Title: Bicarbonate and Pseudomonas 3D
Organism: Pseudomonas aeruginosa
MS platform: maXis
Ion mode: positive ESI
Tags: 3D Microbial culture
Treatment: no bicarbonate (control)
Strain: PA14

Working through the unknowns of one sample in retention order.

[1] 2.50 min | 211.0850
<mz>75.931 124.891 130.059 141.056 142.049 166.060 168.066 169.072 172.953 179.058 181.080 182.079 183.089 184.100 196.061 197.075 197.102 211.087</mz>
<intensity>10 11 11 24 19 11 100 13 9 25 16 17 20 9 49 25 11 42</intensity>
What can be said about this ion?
Ion formula C13H11N2O+; adduct and structure open. This scan alone may not settle the call. Some main peaks are unassigned, so the spectrum may be mixed.

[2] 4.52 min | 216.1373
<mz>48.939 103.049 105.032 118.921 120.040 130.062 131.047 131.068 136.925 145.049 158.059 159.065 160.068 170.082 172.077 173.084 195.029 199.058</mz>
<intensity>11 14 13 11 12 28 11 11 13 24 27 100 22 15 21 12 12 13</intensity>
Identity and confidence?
C14H18NO+; most likely C14H17NO as [M+H]+. No structure assigned. Some main peaks are unassigned, so the spectrum may be mixed.

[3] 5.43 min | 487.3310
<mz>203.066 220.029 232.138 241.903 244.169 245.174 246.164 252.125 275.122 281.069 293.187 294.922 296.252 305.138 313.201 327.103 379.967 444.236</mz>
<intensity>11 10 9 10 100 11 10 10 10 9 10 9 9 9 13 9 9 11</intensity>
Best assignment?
Tentative composition C32H43N2O2+. This scan alone may not settle the call.
Annotated peaks: 313.201 C20H27NO2+• | 293.187 C21H25O+ | 244.169 C16H22NO+

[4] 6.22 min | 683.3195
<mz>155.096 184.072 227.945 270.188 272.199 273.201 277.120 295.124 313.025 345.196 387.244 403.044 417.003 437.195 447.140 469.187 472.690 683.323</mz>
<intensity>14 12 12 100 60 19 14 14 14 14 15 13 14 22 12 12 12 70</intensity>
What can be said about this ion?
Tentative composition C39H48NaO9+. Another ion of the same compound would help confirm this.

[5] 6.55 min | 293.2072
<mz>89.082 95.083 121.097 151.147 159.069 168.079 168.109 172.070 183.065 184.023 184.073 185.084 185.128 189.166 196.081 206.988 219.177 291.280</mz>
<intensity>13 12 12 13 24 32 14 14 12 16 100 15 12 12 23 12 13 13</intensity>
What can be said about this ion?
Low-mass fragments fit 121.097 C4H13N2O2+.

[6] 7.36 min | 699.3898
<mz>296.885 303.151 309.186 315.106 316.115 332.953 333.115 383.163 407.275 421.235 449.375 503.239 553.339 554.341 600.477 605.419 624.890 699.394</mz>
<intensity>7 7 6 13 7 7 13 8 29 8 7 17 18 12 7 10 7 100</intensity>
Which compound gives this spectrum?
C34H60NaO13+; most likely C34H60O13 as [M+Na]+. No structure assigned. Likely class: Fatty Acyls. This scan alone may not settle the call.
Candidates for C34H60O13 [M+Na]+, with the chance of each: CCCCCCCC=CC(CC(=O)O)OC(=O)CC(CCCCCCC)OC1OC(C)C(O)C(O)C1OC1OC(C)C(O)C(O)C1O (in silico): 10% | not listed: 90%
Annotated peaks: 699.394 precursor | 553.339 C30H49O9+ | 407.275 C22H40NaO5+ | 309.186 C21H25O2+

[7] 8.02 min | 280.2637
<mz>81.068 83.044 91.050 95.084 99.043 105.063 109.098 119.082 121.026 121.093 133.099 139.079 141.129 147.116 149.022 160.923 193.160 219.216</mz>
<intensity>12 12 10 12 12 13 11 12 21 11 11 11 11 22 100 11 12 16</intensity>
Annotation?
Tentative composition C18H34NO+. Some main peaks are unassigned, so the spectrum may be mixed.

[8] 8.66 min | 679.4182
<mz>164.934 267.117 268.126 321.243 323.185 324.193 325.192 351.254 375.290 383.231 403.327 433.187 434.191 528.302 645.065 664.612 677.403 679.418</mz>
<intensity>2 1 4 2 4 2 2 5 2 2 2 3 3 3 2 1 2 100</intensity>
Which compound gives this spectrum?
Likely CC(C)(C)c1cc(CCC(=O)OCC(CO)(CO)COC(=O)CCc2cc(C(C)(C)C)c(O)c(C(C)(C)C)c2)cc(C(C)(C)C)c1O (C39H60O8, [M+Na]+). Likely class: Benzene and substituted derivatives. Another ion of the same compound would help confirm this.
Annotated peaks: 679.418 precursor | 528.302 C29H45NaO7+• | 433.187 C23H29O8+ | 375.290 C24H39O3+ | 351.254 C21H35O4+ | 323.185 C18H27O5+ | 321.243 C20H33O3+ | 267.117 C21H15+
